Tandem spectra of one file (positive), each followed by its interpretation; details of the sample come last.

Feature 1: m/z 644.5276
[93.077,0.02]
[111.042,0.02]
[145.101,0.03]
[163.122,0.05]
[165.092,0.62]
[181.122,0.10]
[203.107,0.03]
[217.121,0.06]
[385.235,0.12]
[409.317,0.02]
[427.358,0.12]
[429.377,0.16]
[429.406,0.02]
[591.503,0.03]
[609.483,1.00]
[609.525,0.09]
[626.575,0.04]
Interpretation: Ion C40H70NO5+, likely [M+NH4]+ of C40H66O5; structure open. Retention time: 10.3 min.

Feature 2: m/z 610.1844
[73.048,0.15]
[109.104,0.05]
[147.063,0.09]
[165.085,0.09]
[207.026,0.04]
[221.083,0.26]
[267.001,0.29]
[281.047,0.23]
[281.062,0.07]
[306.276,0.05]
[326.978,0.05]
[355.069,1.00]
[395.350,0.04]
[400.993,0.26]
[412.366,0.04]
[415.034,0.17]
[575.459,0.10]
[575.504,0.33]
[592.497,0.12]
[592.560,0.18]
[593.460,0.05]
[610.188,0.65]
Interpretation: Reads as siloxane background ion. Retention time: 10.3 min.

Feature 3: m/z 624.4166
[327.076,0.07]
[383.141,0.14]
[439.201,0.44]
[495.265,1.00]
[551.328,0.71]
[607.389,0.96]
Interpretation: Tentative composition C38H59NO4P+. Retention time: 10.4 min.
Peak formulas, by exact mass: 327.076 C18H16O4P+; 383.141 C22H24O4P+; 439.201 C26H32O4P+; 495.265 C30H40O4P+; 551.328 C34H48O4P+ (loss of C4H11N); 607.389 C38H56O4P+ (loss of NH3)
Structure candidates for C38H55O4P [M+NH4]+, most likely first: CC(C)(C)c1ccc(OP(=O)(Oc2ccc(C(C)(C)C)cc2C(C)(C)C)Oc2ccc(C(C)(C)C)cc2C(C)(C)C)cc1 (in silico): 0.17; other: 0.83

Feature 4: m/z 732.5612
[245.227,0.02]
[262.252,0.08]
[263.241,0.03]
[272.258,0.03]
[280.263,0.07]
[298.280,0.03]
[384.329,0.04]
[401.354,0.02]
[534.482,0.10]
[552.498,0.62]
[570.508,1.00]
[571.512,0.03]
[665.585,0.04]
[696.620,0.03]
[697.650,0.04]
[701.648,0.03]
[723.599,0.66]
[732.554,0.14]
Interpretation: Tentatively the lipid HexCer 34:1;O4 (C40H77NO10, [M+H]+). Retention time: 10.3 min.
Peak formulas, by exact mass: 262.252 C18H32N+; 280.263 C18H34NO+; 552.498 C34H66NO4+; 570.508 C34H68NO5+

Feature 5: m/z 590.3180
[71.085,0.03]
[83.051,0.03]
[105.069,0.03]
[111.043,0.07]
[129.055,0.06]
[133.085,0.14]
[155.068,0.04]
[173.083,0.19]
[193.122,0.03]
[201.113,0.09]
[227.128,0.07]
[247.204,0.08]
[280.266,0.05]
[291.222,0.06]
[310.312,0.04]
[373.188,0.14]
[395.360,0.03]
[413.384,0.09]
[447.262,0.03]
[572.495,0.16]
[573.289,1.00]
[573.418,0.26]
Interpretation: Mass differences fit NH3 to 573.289. Tentative formulas, best first: C34H44N3O6+ (78% of fragment height). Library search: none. Retention time: 10.3 min.

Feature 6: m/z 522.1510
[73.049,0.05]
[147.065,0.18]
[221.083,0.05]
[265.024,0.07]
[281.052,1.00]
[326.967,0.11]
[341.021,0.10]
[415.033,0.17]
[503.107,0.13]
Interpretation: Reads as siloxane background ion. Retention time: 10.3 min.

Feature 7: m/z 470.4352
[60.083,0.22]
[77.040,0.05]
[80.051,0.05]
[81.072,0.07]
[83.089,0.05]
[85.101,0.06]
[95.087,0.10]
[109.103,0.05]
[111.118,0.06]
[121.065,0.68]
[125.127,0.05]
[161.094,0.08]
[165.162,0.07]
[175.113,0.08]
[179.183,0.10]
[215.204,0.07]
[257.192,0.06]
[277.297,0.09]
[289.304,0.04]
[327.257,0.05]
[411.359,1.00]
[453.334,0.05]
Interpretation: Mass differences fit C3H9N to 411.359. By mass alone: 111.118 C8H15+, 109.103 C8H13+, 95.087 C7H11+, 85.101 C6H13+. No formula scored well. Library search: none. Retention time: 10.4 min.

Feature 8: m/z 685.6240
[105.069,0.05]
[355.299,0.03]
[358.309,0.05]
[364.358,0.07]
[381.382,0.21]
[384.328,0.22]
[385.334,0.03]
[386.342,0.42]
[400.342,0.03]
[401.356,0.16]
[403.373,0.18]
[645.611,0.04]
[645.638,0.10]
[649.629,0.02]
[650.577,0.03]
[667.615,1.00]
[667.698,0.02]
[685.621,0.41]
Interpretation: Ion C44H81N2O3+, likely [M+H]+ of C44H80N2O3; structure open. Likely class: Fatty Acyls. Retention time: 10.3 min.
Peak formulas, by exact mass: 105.069 C8H9+; 358.309 C24H40NO+; 364.358 C24H46NO+; 381.382 C24H49N2O+; 384.328 C26H42NO+; 386.342 C26H44NO+; 401.356 C26H45N2O+; 403.373 C26H47N2O+; 667.615 C44H79N2O2+ (loss of H2O); 685.621 precursor
Structure candidates for C44H80N2O3 [M+H]+, most likely first: CCCCCCCCCCCCCCCCCC(=O)NCc1cccc(CNC(=O)CCCCCCCCCCC(O)CCCCCC)c1: 0.23; CCCCCCCCCCCCCCCCCC(=O)NCc1cccc(CNC(=O)CCCCCCCCCCCCCCCCCO)c1 (in silico): 0.03; other: 0.74

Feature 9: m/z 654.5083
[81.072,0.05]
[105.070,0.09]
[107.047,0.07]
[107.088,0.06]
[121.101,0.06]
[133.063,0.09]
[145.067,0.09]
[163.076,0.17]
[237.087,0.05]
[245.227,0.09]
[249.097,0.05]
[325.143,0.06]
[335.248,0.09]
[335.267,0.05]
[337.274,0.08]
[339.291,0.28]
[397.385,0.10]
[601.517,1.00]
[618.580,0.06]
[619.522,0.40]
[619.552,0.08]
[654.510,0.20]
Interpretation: Tentative composition C41H68NO5+. This scan alone may not settle the call. Retention time: 10.3 min.

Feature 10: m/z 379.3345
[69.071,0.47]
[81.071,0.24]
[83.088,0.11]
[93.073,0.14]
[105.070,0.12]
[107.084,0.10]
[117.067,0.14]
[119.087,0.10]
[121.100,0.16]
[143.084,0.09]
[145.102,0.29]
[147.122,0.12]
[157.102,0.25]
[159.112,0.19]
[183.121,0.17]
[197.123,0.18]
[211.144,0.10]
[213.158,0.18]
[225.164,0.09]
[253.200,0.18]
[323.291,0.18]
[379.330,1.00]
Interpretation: By mass alone: 145.102 C11H13+, 81.071 C6H9+, 69.071 C5H9+. Tentative formulas, best first: C23H43N2O2+ (54% of fragment height). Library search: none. Retention time: 10.4 min.

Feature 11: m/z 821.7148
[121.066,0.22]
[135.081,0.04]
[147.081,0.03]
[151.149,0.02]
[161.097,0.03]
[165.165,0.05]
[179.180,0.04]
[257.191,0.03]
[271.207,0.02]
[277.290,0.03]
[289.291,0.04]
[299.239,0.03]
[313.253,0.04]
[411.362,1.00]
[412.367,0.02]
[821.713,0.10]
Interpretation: Tentative composition C58H93O2+. Retention time: 10.4 min.
Peak formulas, by exact mass: 121.066 C8H9O+; 135.081 C9H11O+; 165.165 C12H21+; 289.291 C21H37+; 411.362 C29H47O+; 821.713 precursor

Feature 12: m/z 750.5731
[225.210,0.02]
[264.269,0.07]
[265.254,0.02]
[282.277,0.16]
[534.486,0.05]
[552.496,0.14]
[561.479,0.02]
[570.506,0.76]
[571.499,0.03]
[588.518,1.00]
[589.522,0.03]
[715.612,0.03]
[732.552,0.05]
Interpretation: Tentatively the lipid HexCer 34:0;O5 (C40H79NO11, [M+H]+). Retention time: 10.3 min.
Peak formulas, by exact mass: 264.269 C18H34N+; 552.496 C34H66NO4+; 570.506 C34H68NO5+; 588.518 C34H70NO6+

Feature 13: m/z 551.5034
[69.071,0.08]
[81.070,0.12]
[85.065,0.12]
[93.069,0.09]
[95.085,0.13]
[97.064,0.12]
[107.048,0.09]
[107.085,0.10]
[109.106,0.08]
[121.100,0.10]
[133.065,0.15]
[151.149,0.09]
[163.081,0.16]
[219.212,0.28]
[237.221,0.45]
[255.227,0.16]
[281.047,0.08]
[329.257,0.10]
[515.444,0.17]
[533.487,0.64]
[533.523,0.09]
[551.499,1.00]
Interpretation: By mass alone: 151.149 C11H19+, 81.070 C6H9+, 69.071 C5H9+. No formula scored well. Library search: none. Retention time: 10.3 min.

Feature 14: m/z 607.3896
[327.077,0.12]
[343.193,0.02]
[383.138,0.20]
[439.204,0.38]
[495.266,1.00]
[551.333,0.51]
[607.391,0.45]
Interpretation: Ion C38H56O4P+, likely [M+H]+ of C38H55O4P; structure open. Likely class: Organic phosphoric acids and derivatives. Retention time: 10.4 min.
Peak formulas, by exact mass: 327.077 C18H16O4P+; 383.138 C22H24O4P+; 439.204 C26H32O4P+; 495.266 C30H40O4P+; 551.333 C34H48O4P+ (loss of C4H8); 607.391 precursor
Structure candidates for C38H55O4P [M+H]+, most likely first: CC(C)(C)c1ccc(OP(=O)(Oc2ccc(C(C)(C)C)cc2C(C)(C)C)Oc2ccc(C(C)(C)C)cc2C(C)(C)C)cc1 (in silico): 0.16; (2-tert-butylphenyl) bis(2,4-ditert-butylphenyl) phosphate, CC(C)(C)c1ccc(OP(=O)(Oc2ccccc2C(C)(C)C)Oc2ccc(C(C)(C)C)cc2C(C)(C)C)c(C(C)(C)C)c1: 0.04; other: 0.80

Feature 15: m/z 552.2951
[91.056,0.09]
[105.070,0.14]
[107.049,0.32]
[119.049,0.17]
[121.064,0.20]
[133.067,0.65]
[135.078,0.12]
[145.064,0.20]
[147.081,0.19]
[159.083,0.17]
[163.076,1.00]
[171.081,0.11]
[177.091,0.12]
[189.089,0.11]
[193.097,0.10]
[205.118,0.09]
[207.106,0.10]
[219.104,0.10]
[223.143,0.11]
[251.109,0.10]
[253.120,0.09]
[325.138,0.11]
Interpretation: Tentative composition C32H42NO7+. This scan alone may not settle the call. Retention time: 10.3 min.
Peak formulas, by exact mass: 105.070 C8H9+; 107.049 C7H7O+; 119.049 C8H7O+; 121.064 C8H9O+; 145.064 C10H9O+; 147.081 C10H11O+; 163.076 C10H11O2+; 171.081 C12H11O+; 177.091 C11H13O2+; 219.104 C13H15O3+; 251.109 C17H15O2+

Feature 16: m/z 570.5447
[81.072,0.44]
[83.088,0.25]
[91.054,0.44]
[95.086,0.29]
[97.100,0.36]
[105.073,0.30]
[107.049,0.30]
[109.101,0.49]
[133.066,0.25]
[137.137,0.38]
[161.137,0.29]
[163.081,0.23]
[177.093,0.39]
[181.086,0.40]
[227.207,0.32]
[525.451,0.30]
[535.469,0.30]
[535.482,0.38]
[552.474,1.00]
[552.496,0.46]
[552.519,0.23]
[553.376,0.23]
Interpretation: By mass alone: 97.100 C7H13+. No formula scored well. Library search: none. Retention time: 10.3 min.

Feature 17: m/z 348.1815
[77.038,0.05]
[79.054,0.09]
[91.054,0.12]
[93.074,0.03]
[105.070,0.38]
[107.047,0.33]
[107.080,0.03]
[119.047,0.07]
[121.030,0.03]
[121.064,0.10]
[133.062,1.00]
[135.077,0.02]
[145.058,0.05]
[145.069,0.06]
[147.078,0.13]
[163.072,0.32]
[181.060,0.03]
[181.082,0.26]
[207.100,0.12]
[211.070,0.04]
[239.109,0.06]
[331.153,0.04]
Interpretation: Tentative composition C19H26NO5+. This ion alone may not settle the call. Much of the strong signal is not assigned to this ion. Retention time: 10.3 min.

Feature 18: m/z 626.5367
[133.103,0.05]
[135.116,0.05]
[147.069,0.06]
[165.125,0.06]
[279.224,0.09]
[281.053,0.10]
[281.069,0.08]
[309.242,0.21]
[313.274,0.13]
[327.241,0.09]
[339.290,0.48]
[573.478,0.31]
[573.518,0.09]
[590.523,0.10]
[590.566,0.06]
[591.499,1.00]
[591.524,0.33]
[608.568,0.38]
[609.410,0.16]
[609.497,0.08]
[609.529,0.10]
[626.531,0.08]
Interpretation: Tentative composition C37H72NO6+. Likely class: Glycerolipids. Retention time: 10.3 min.
Peak formulas, by exact mass: 133.103 C10H13+; 135.116 C10H15+; 309.242 C19H33O3+; 313.274 C19H37O3+; 339.290 C21H39O3+; 591.499 C37H67O5+ (loss of H2O + NH3); 626.531 precursor

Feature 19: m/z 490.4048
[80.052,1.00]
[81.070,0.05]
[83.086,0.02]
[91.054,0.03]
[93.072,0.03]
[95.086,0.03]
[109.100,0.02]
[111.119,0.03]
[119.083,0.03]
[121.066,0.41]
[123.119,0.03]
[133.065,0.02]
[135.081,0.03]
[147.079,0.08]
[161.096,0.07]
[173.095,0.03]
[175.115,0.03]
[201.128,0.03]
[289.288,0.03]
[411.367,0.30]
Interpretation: Tentative composition C34H52NO+. Much of the strong signal is not assigned to this ion. Retention time: 10.3 min.

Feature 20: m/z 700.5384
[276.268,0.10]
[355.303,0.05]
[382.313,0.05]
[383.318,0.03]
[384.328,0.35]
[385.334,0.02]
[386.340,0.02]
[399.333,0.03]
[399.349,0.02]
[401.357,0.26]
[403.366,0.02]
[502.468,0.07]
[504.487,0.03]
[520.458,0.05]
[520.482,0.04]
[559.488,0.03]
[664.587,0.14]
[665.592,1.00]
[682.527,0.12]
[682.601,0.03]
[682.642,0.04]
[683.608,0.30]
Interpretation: Tentative composition C39H74NO9+. Much of the strong signal is not assigned to this ion. Retention time: 10.3 min.

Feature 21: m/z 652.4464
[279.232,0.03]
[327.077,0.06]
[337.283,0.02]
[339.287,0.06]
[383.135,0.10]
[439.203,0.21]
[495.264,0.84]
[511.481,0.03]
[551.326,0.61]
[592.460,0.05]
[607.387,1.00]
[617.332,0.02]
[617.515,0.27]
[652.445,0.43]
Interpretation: Mass differences fit C2H7N to 607.387. Tentative formulas, best first: C33H66NO9S+ (79% of fragment height). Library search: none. Retention time: 10.4 min.

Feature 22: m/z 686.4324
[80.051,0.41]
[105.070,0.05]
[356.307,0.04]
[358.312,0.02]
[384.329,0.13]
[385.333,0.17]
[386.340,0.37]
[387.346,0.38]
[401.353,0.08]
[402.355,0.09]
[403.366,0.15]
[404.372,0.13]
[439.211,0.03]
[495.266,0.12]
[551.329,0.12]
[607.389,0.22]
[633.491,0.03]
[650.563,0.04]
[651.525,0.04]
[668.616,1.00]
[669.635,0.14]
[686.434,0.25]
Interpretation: By mass alone: 105.070 C8H9+, 80.051 C5H6N+. No formula scored well. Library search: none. Retention time: 10.4 min.

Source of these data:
Source given for the study: unidentified soil organisms
Instrument: TripleTOF 5600
Sample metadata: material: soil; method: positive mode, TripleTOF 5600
Project: Nitrogen deposition soil samples
Tags: untargeted soil metabolomics
Accession: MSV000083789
